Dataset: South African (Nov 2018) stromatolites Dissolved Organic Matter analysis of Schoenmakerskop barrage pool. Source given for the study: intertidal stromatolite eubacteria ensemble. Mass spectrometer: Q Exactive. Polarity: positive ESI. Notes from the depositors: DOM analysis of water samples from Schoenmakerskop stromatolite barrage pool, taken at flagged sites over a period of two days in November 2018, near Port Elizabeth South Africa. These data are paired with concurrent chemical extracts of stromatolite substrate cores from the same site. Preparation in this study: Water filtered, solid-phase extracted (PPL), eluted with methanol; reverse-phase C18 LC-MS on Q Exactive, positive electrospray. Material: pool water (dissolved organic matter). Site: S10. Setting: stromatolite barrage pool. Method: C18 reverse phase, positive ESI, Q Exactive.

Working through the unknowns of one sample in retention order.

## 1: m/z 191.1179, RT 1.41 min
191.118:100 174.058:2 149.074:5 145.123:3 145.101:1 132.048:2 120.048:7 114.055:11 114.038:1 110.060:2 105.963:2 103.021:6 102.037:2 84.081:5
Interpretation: Ion formula C11H15N2O+; adduct and structure open. This ion alone may not settle the call.

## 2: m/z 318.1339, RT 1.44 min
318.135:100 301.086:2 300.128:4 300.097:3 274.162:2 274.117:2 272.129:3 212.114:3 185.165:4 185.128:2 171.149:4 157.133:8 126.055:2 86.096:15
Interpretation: Precursor loses CH2O2 to 272.129. Small ions: 171.149 C9H19N2O+, 157.133 C8H17N2O+, 126.055 C6H8NO2+, 86.096 C5H12N+. Often a marker: 86.096 (leucine or isoleucine immonium); isomers are possible.

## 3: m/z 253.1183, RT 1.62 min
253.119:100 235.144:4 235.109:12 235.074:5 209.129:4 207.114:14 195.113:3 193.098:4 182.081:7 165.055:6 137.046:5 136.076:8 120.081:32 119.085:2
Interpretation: Likely formula C12H16N2O4 ([M+H]+, ion C12H17N2O4+). Confidence 0.78.
Fragment ions: 119.085 C9H11+ loss of C3H6N2O4; 120.081 C8H10N+ loss of C4H7NO4; 136.076 C8H10NO+ loss of C4H7NO3; 165.055 C9H9O3+ loss of C3H8N2O; 182.081 C9H12NO3+ loss of C3H5NO; 195.113 C10H15N2O2+ loss of C2H2O2; 207.114 C11H15N2O2+ loss of CH2O2; 209.129 C11H17N2O2+ loss of CO2; 253.119 precursor

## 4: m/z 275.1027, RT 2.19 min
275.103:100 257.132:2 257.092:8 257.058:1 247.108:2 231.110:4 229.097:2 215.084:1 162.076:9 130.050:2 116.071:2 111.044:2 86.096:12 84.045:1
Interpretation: Ion formula C14H15N2O4+; adduct and structure open.

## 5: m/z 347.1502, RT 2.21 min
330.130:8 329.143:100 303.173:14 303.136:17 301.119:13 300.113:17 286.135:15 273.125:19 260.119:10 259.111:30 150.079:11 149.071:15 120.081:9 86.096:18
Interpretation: Small ions: 120.081 C8H10N+, 86.096 C5H12N+. Often a marker: 86.096 (leucine or isoleucine immonium); isomers are possible.

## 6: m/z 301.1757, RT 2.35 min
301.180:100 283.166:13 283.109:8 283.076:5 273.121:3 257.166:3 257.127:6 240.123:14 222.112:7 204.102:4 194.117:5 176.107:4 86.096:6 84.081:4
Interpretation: Small ions: 86.096 C5H12N+, 84.081 C5H10N+. Often a marker: 86.096 (leucine or isoleucine immonium), 84.081 (lysine or pipecolate immonium); isomers are possible.

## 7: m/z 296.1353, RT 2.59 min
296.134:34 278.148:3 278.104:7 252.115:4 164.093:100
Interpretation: Tentatively n6-ethyladenosine, CCNc1ncnc2c1ncn2C1OC(CO)C(O)C1O or a related isomer (C12H17N5O4, [M+H]+). Likely class: Purine nucleosides. Confidence 0.64.
Structure candidates for C12H17N5O4 [M+H]+, most likely first: 0.11 N6,N6-Dimethyladenosine, CN(C)c1ncnc2c1ncn2C1OC(CO)C(O)C1O; 0.07 n6-ethyladenosine, CCNc1ncnc2c1ncn2C1OC(CO)C(O)C1O; 0.82 other
Fragment ions: 164.093 C7H10N5+ loss of C5H8O4; 296.134 precursor

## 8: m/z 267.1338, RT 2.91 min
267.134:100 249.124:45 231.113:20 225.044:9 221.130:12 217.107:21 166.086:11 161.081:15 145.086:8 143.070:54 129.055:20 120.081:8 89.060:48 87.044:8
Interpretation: Tentatively H-Thr-Phe-OH, CC(O)C(N)C(=O)NC(Cc1ccccc1)C(=O)O or a related isomer (C13H18N2O4, [M+H]+). Confidence 0.50.
Structure candidates for C13H18N2O4 [M+H]+, most likely first: 0.10 H-Thr-Phe-OH, CC(O)C(N)C(=O)NC(Cc1ccccc1)C(=O)O; 0.90 other
Fragment ions: 87.044 C4H7O2+ loss of C9H12N2O2; 89.060 C4H9O2+ loss of C9H10N2O2; 120.081 C8H10N+ loss of C5H9NO4; 129.055 C6H9O3+ loss of C7H10N2O; 143.070 C7H11O3+ loss of C6H8N2O; 145.086 C7H13O3+ loss of C6H6N2O; 161.081 C7H13O4+ loss of C6H6N2; 166.086 C9H12NO2+ loss of C4H7NO2; 231.113 C13H15N2O2+ loss of 2 H2O; 249.124 C13H17N2O3+ loss of H2O; 267.134 precursor

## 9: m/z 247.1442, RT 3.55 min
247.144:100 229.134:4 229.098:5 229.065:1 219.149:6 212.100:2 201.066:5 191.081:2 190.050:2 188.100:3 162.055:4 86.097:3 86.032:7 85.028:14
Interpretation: Tentative composition C14H19N2O2+. Confidence 0.84.
Fragment ions: 85.028 C4H5O2+ loss of C10H14N2; 86.097 C5H12N+ loss of C9H7NO2; 162.055 C9H8NO2+ loss of C5H11N; 191.081 C10H11N2O2+ loss of C4H8; 219.149 C13H19N2O+ loss of CO; 229.134 C14H17N2O+ loss of H2O; 247.144 precursor

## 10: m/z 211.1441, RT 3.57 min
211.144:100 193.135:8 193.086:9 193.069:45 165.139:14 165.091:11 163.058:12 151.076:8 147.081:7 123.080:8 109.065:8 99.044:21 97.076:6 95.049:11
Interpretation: Likely formula C11H18N2O2 ([M+H]+, ion C11H19N2O2+). Confidence 0.83.
Fragment ions: 95.049 C6H7O+ loss of C5H12N2O; 97.076 C5H9N2+ loss of C6H10O2; 99.044 C5H7O2+ loss of C6H12N2; 109.065 C7H9O+ loss of C4H10N2O; 123.080 C8H11O+ loss of C3H8N2O; 147.081 C10H11O+ loss of CH8N2O; 151.076 C9H11O2+ loss of C2H8N2; 165.091 C10H13O2+ loss of CH6N2; 165.139 C10H17N2+ loss of CH2O2; 211.144 precursor

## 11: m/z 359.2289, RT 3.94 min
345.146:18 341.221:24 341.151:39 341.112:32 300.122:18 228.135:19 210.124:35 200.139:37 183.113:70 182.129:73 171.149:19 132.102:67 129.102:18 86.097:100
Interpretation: Tentative composition C16H31N4O5+. Confidence 0.84.
Structure candidates for C16H30N4O5 [M+H]+, most likely first: 0.14 Ile-Asn-Ile, CCC(C)C(N)C(=O)NC(CC(N)=O)C(=O)NC(C(=O)O)C(C)CC; 0.11 Leu-Asn-Ile, CCC(C)C(NC(=O)C(CC(N)=O)NC(=O)C(N)CC(C)C)C(=O)O; 0.75 other
Fragment ions: 86.097 C5H12N+; 129.102 C6H13N2O+; 132.102 C6H14NO2+; 171.149 C9H19N2O+ loss of C7H12N2O4; 182.129 C9H16N3O+ loss of C7H15NO4; 183.113 C9H15N2O2+ loss of C7H16N2O3; 200.139 C9H18N3O2+ loss of C7H13NO3; 210.124 C10H16N3O2+ loss of C6H15NO3; 228.135 C10H18N3O3+ loss of C6H13NO2

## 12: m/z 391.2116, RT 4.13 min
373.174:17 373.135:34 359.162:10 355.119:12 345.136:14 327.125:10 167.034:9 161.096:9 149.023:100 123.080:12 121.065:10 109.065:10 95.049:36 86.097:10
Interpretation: Likely formula C22H30O6 ([M+H]+, ion C22H31O6+). Confidence 0.76.
Fragment ions: 95.049 C6H7O+; 109.065 C7H9O+; 121.065 C8H9O+; 123.080 C8H11O+; 149.023 C8H5O3+; 161.096 C11H13O+; 167.034 C8H7O4+

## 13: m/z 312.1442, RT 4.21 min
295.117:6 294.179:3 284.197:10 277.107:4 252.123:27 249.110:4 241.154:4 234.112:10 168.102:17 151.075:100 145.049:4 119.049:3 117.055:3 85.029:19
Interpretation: Likely formula C15H21NO6 ([M+H]+, ion C15H22NO6+). Confidence 0.77.
Fragment ions: 85.029 C4H5O2+; 145.049 C6H9O4+ loss of C9H13NO2; 151.075 C9H11O2+ loss of C6H11NO4; 168.102 C9H14NO2+ loss of C6H8O4; 234.112 C13H16NO3+ loss of C2H6O3; 252.123 C13H18NO4+ loss of C2H4O2; 295.117 C15H19O6+ loss of NH3

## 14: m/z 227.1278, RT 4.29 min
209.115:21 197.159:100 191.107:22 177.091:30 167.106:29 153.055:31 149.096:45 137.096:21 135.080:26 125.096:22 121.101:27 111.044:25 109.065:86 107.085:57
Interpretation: Precursor loses 2 H2O to 191.107, C2H4O2 to 167.106. Small ions: 153.055 C8H9O3+, 149.096 C10H13O+, 137.096 C9H13O+, 135.080 C9H11O+, 125.096 C8H13O+, 111.044 C6H7O2+, 109.065 C7H9O+, 107.085 C8H11+.

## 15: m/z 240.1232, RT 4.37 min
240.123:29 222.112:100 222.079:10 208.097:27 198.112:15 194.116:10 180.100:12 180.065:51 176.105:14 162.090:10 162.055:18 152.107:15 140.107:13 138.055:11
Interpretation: Likely formula C12H17NO4 ([M+H]+, ion C12H18NO4+). Confidence 0.90.
Fragment ions: 138.055 C7H8NO2+ loss of C5H10O2; 140.107 C8H14NO+ loss of C4H4O3; 152.107 C9H14NO+ loss of C3H4O3; 162.055 C9H8NO2+ loss of C3H10O2; 180.065 C9H10NO3+ loss of C3H8O; 198.112 C10H16NO3+ loss of C2H2O; 208.097 C11H14NO3+ loss of CH4O; 222.112 C12H16NO3+ loss of H2O; 240.123 precursor

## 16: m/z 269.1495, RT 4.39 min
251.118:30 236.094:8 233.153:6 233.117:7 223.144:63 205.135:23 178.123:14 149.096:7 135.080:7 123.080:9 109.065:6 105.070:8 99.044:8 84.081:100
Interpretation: Likely formula C13H20N2O4 ([M+H]+, ion C13H21N2O4+). Likely class: Carboxylic acids and derivatives. Confidence 0.89.
Structure candidates for C13H20N2O4 [M+H]+, most likely first: 0.10 C#CC1CCOC1C(=O)NCCCCC(N)C(=O)O; 0.90 other
Fragment ions: 84.081 C5H10N+ loss of C8H11NO4; 99.044 C5H7O2+ loss of C8H14N2O2; 105.070 C8H9+ loss of C5H12N2O4; 109.065 C7H9O+ loss of C6H12N2O3; 123.080 C8H11O+ loss of C5H10N2O3; 135.080 C9H11O+ loss of C4H10N2O3; 149.096 C10H13O+ loss of C3H8N2O3; 178.123 C11H16NO+ loss of C2H5NO3; 223.144 C12H19N2O2+ loss of CH2O2

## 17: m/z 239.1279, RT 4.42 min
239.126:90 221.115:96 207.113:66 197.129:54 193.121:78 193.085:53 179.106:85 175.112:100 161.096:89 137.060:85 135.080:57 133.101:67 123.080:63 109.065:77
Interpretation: Likely formula C13H18O4 ([M+H]+, ion C13H19O4+). Confidence 0.84.
Fragment ions: 109.065 C7H9O+ loss of C6H10O3; 123.080 C8H11O+ loss of C5H8O3; 133.101 C10H13+ loss of C3H6O4; 135.080 C9H11O+ loss of C4H8O3; 137.060 C8H9O2+ loss of C5H10O2; 161.096 C11H13O+ loss of C2H6O3; 175.112 C12H15O+ loss of CH2O2 + H2O; 179.106 C11H15O2+ loss of C2H4O2; 193.085 C11H13O3+ loss of C2H6O; 193.121 C12H17O2+ loss of CH2O2; 239.126 precursor

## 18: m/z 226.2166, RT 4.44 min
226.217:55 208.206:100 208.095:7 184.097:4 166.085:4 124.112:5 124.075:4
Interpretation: Likely formula C14H27NO ([M+H]+, ion C14H28NO+). Confidence 0.85.
Fragment ions: 124.112 C8H14N+ loss of C6H14O; 208.206 C14H26N+ loss of H2O; 226.217 precursor

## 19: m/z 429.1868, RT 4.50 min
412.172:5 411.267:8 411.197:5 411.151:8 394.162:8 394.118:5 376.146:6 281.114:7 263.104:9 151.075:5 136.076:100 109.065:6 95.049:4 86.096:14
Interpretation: Tentative composition C19H29N2O9+. This ion alone may not settle the call. Confidence 0.76.
Fragment ions: 86.096 C5H12N+; 95.049 C6H7O+; 109.065 C7H9O+; 136.076 C8H10NO+; 151.075 C9H11O2+; 281.114 C13H17N2O5+ loss of C6H12O4

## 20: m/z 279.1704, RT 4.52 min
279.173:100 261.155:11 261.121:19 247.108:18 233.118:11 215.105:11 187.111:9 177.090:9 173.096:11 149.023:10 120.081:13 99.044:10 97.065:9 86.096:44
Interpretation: Small ions: 120.081 C8H10N+, 99.044 C5H7O2+, 97.065 C6H9O+, 86.096 C5H12N+. Often a marker: 120.081 (phenylalanine immonium), 86.096 (leucine or isoleucine immonium); isomers are possible.

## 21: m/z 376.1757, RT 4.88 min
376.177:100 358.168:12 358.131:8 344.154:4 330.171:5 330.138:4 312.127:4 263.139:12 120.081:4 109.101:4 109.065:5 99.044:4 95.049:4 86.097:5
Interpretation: Tentative composition C20H26NO6+. This ion alone may not settle the call. Confidence 0.53.
Fragment ions: 86.097 C5H12N+; 95.049 C6H7O+; 99.044 C5H7O2+; 109.065 C7H9O+; 109.101 C8H13+; 120.081 C8H10N+; 376.177 precursor

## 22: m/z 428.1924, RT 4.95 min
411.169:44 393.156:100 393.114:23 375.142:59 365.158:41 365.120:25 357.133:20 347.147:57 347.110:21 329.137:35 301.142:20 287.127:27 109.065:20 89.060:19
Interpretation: Likely formula C20H26O9 ([M+NH4]+, ion C20H30NO9+).

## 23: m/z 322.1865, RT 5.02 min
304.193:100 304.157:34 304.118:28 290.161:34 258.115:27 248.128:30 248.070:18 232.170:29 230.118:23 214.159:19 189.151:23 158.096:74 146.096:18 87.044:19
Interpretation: Precursor loses CH4O to 290.161. Small ions: 87.044 C4H7O2+.

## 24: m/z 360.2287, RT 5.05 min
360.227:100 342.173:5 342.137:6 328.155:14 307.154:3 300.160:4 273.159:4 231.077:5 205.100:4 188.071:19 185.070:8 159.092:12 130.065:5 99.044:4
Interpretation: Small ions: 159.092 C10H11N2+, 130.065 C9H8N+, 99.044 C5H7O2+. Often a marker: 159.092 (tryptophan immonium), 130.065 (indole methylene); isomers are possible.

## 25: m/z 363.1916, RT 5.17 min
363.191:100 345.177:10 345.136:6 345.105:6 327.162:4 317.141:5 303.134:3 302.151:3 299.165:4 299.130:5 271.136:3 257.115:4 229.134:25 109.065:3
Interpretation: Tentative composition C19H27N2O5+. This ion alone may not settle the call.

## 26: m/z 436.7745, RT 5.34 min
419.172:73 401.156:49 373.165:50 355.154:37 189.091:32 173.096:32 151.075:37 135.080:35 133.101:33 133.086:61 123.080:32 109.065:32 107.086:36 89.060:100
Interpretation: Small ions: 151.075 C9H11O2+, 135.080 C9H11O+, 133.101 C10H13+, 133.086 C6H13O3+, 123.080 C8H11O+, 109.065 C7H9O+, 107.086 C8H11+, 89.060 C4H9O2+. Often a marker: 133.086 (polyethylene glycol unit), 89.060 (polyethylene glycol unit); isomers are possible.

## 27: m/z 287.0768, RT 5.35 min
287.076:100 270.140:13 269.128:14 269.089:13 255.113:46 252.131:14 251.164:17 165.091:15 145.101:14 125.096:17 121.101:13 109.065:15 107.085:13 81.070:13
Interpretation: Small ions: 125.096 C8H13O+, 109.065 C7H9O+, 81.070 C6H9+.

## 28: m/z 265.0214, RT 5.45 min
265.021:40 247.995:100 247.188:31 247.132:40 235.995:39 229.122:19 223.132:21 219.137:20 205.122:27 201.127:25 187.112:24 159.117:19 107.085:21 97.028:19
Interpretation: Precursor loses NH3 to 247.995. Small ions: 97.028 C5H5O2+.

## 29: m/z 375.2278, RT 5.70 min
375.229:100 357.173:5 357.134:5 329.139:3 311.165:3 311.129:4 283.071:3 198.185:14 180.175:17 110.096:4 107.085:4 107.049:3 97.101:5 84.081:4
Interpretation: Formula candidates: C21H31N2O4+ (score 0.13, explains 60%). Small ions: 110.096 C7H12N+, 107.085 C8H11+, 107.049 C7H7O+, 97.101 C7H13+, 84.081 C5H10N+. Often a marker: 84.081 (lysine or pipecolate immonium); isomers are possible.
